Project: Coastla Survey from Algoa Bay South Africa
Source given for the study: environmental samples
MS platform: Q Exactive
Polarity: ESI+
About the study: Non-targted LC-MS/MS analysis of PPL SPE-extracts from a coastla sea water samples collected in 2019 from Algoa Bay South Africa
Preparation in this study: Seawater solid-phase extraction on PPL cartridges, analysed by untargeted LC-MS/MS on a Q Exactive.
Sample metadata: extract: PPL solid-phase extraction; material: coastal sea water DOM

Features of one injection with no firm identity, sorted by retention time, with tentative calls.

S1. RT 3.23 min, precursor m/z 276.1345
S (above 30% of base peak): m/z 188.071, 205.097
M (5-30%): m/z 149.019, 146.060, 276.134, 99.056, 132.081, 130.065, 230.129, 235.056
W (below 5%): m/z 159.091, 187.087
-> Likely Alanyl-tryptophan, CC(N)C(=O)NC(Cc1c[nH]c2ccccc12)C(=O)O or a close isomer (C14H17N3O3, [M+H]+).
Ranked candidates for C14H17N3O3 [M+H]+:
  73% Alanyl-tryptophan, CC(N)C(=O)NC(Cc1c[nH]c2ccccc12)C(=O)O
  27% none of these
Peaks:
  276.134 C14H18N3O3+ (precursor)
  230.129 C13H16N3O+
  205.097 C11H13N2O2+
  188.071 C11H10NO2+
  146.060 C9H8NO+
  132.081 C9H10N+
  130.065 C9H8N+
  99.056 C4H7N2O+

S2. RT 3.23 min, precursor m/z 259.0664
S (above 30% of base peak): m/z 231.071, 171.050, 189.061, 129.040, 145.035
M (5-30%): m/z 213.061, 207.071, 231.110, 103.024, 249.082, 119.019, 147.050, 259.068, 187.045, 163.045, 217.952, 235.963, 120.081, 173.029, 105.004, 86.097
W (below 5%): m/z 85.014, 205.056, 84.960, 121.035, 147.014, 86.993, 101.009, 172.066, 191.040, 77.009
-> Mass differences fit CO to 231.071, CH2O2 to 213.061.

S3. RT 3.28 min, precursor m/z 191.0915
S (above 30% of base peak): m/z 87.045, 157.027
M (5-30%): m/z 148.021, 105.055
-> Ion formula probably C8H15O5+. This ion alone may not settle the call.
Peaks:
  105.055 C4H9O3+
  87.045 C4H7O2+

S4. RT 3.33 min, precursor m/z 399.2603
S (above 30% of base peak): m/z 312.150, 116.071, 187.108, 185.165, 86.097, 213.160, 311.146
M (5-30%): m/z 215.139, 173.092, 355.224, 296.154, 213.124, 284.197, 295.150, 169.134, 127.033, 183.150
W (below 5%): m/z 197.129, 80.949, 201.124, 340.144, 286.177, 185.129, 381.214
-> Ion formula probably C19H35N4O5+.
Peaks:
  355.224 C18H31N2O5+
  284.197 C14H26N3O3+
  215.139 C10H19N2O3+
  213.160 C11H21N2O2+
  213.124 C10H17N2O3+
  197.129 C10H17N2O2+
  187.108 C8H15N2O3+
  185.165 C10H21N2O+
  183.150 C10H19N2O+
  173.092 C7H13N2O3+
  169.134 C9H17N2O+
  116.071 C5H10NO2+
  86.097 C5H12N+

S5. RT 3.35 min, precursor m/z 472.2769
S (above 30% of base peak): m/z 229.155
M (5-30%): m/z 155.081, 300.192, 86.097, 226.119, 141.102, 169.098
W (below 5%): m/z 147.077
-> Ion C21H38N5O7+, likely [M+H]+ of C21H37N5O7; structure open.
Peaks:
  300.192 C14H26N3O4+
  229.155 C11H21N2O3+
  226.119 C10H16N3O3+
  169.098 C8H13N2O2+
  155.081 C7H11N2O2+
  141.102 C7H13N2O+
  86.097 C5H12N+

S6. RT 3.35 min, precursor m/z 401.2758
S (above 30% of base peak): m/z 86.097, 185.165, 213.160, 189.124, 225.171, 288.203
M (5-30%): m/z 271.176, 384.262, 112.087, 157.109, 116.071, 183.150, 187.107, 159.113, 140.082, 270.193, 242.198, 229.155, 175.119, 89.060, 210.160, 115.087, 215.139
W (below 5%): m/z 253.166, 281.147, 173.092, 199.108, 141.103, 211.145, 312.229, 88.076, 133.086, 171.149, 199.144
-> Ion formula probably C19H37N4O5+.
Peaks:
  271.176 C12H23N4O3+
  253.166 C12H21N4O2+
  229.155 C11H21N2O3+
  225.171 C11H21N4O+
  215.139 C10H19N2O3+
  213.160 C11H21N2O2+
  210.160 C11H20N3O+
  199.108 C9H15N2O3+
  189.124 C8H17N2O3+
  187.107 C8H15N2O3+
  185.165 C10H21N2O+
  183.150 C10H19N2O+
  175.119 C6H15N4O2+
  173.092 C7H13N2O3+
  159.113 C7H15N2O2+
  157.109 C6H13N4O+
  141.103 C7H13N2O+
  140.082 C6H10N3O+
  116.071 C5H10NO2+
  115.087 C5H11N2O+
  112.087 C5H10N3+
  86.097 C5H12N+

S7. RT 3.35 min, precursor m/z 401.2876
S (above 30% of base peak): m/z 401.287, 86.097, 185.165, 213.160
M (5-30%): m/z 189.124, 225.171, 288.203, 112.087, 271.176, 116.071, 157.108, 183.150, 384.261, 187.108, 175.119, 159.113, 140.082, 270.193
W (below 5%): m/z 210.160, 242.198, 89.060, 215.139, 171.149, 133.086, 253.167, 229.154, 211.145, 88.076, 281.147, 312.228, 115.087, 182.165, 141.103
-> Likely isoleucylleucylarginine, CCC(C)C(N)C(=O)NC(CC(C)C)C(=O)NC(CCCN=C(N)N)C(=O)O or a close isomer (C18H36N6O4, [M+H]+).
Peaks:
  401.287 C18H37N6O4+ (precursor)
  384.261 C18H34N5O4+
  288.203 C12H26N5O3+
  271.176 C12H23N4O3+
  270.193 C12H24N5O2+
  253.167 C12H21N4O2+
  242.198 C11H24N5O+
  229.154 C11H21N2O3+
  225.171 C11H21N4O+
  215.139 C10H19N2O3+
  213.160 C11H21N2O2+
  210.160 C11H20N3O+
  189.124 C8H17N2O3+
  187.108 C8H15N2O3+
  185.165 C10H21N2O+
  183.150 C10H19N2O+
  175.119 C6H15N4O2+
  171.149 C9H19N2O+
  159.113 C7H15N2O2+
  157.108 C6H13N4O+
  140.082 C6H10N3O+
  116.071 C5H10NO2+
  112.087 C5H10N3+
  86.097 C5H12N+

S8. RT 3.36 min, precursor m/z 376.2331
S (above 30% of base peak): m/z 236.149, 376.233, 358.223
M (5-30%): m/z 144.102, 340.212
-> A weak lead: LDGTS 8:1;O, C18H33NO7, [M+H]+.
Peaks:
  376.233 C18H34NO7+ (precursor)
  358.223 C18H32NO6+
  340.212 C18H30NO5+
  236.149 C10H22NO5+
  144.102 C7H14NO2+

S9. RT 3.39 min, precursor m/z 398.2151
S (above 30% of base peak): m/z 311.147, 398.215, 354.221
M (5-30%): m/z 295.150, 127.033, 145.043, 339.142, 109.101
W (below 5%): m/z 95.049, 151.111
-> A weak lead: LDGTS 8:1;O, C18H33NO7, [M+Na]+. This ion alone may not settle the call.
Peaks:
  398.215 C18H33NNaO7+ (precursor)
  339.142 C15H24NaO7+
  311.147 C14H24NaO6+
  109.101 C8H13+

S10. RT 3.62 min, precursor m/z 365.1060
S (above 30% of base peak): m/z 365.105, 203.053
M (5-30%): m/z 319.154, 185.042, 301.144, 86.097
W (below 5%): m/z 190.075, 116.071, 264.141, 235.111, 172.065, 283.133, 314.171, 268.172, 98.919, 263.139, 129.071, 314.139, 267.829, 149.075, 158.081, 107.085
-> Mass differences fit C6H10O5 to 203.053, C6H12O6 to 185.042. Low-mass fragments fit 116.071 C5H10NO2+, 86.097 C5H12N+.

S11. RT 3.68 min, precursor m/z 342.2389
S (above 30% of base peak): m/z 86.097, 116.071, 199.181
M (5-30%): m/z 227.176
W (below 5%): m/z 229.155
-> Tentatively Ile-Ile-Pro, CCC(C)C(N)C(=O)NC(C(=O)N1CCCC1C(=O)O)C(C)CC or a related isomer (C17H31N3O4, [M+H]+).
Ranked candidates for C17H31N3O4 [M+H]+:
  25% Ile-Ile-Pro, CCC(C)C(N)C(=O)NC(C(=O)N1CCCC1C(=O)O)C(C)CC
  8% Ile-Leu-Pro, CCC(C)C(N)C(=O)NC(CC(C)C)C(=O)N1CCCC1C(=O)O
  5% Leu-Ile-Pro, CCC(C)C(NC(=O)C(N)CC(C)C)C(=O)N1CCCC1C(=O)O
  5% Leu-Leu-Pro, CC(C)CC(N)C(=O)NC(CC(C)C)C(=O)N1CCCC1C(=O)O
  57% none of these
Peaks:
  229.155 C11H21N2O3+
  227.176 C12H23N2O2+
  199.181 C11H23N2O+
  116.071 C5H10NO2+
  86.097 C5H12N+

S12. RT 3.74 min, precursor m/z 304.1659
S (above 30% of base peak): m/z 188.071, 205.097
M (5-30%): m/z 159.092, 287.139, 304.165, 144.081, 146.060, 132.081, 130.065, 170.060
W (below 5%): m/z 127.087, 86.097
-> Likely Val-trp, CC(C)C(N)C(=O)NC(Cc1c[nH]c2ccccc12)C(=O)O or a close isomer (C16H21N3O3, [M+H]+).
Ranked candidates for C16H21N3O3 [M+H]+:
  25% Val-trp, CC(C)C(N)C(=O)NC(Cc1c[nH]c2ccccc12)C(=O)O
  9% tryptophylvaline, CC(C)C(NC(=O)C(N)Cc1c[nH]c2ccccc12)C(=O)O
  66% none of these
Peaks:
  304.165 C16H22N3O3+ (precursor)
  287.139 C16H19N2O3+
  205.097 C11H13N2O2+
  188.071 C11H10NO2+
  170.060 C11H8NO+
  159.092 C10H11N2+
  146.060 C9H8NO+
  144.081 C10H10N+
  132.081 C9H10N+
  130.065 C9H8N+
  127.087 C6H11N2O+
  86.097 C5H12N+

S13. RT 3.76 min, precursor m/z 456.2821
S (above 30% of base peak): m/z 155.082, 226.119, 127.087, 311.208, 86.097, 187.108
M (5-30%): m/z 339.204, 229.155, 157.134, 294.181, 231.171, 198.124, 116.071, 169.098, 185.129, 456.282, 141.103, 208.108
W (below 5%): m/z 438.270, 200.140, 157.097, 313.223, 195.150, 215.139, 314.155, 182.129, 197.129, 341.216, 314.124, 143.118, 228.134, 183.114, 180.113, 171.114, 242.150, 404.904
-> Ion C21H38N5O6+, likely [M+H]+ of C21H37N5O6; structure open.
Peaks:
  456.282 C21H38N5O6+ (precursor)
  438.270 C21H36N5O5+
  339.204 C16H27N4O4+
  313.223 C15H29N4O3+
  311.208 C15H27N4O3+
  294.181 C15H24N3O3+
  231.171 C11H23N2O3+
  229.155 C11H21N2O3+
  226.119 C10H16N3O3+
  208.108 C10H14N3O2+
  200.140 C9H18N3O2+
  198.124 C9H16N3O2+
  187.108 C8H15N2O3+
  185.129 C9H17N2O2+
  169.098 C8H13N2O2+
  157.134 C8H17N2O+
  157.097 C7H13N2O2+
  155.082 C7H11N2O2+
  141.103 C7H13N2O+
  127.087 C6H11N2O+
  116.071 C5H10NO2+
  86.097 C5H12N+

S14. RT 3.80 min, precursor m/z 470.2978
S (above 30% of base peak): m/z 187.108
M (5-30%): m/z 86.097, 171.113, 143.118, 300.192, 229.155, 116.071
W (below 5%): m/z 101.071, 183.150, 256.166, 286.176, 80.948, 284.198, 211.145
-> Ion C22H40N5O6+, likely [M+H]+ of C22H39N5O6; structure open.
Ranked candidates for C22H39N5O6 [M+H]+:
  7% CCC(C)C(NC(=O)CNC(=O)C(N)CC(C)C)C(=O)N1CCCC1C(=O)NC(C)C(=O)O (in silico)
  3% CC(C)CC(NC(=O)CN)C(=O)NC(CC(C)C)C(=O)N1CCCC1C(=O)NC(C)C(=O)O (in silico)
  90% none of these
Peaks:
  300.192 C14H26N3O4+
  286.176 C13H24N3O4+
  256.166 C12H22N3O3+
  229.155 C11H21N2O3+
  187.108 C8H15N2O3+
  183.150 C10H19N2O+
  171.113 C8H15N2O2+
  143.118 C7H15N2O+
  116.071 C5H10NO2+
  101.071 C4H9N2O+
  86.097 C5H12N+

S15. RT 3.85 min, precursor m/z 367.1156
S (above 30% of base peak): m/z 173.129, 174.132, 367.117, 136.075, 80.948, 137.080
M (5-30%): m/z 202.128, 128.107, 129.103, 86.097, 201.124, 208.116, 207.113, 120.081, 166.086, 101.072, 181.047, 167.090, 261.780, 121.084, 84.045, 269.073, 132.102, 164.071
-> Ion formula probably C20H16N4NaO2+. This ion alone may not settle the call.

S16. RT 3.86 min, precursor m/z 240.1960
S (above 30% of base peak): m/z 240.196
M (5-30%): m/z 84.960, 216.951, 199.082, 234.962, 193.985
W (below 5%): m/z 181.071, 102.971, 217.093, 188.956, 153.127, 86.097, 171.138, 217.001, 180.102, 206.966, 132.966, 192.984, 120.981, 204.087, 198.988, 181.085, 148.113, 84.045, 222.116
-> Ion formula probably C14H26NO2+. This ion alone may not settle the call.
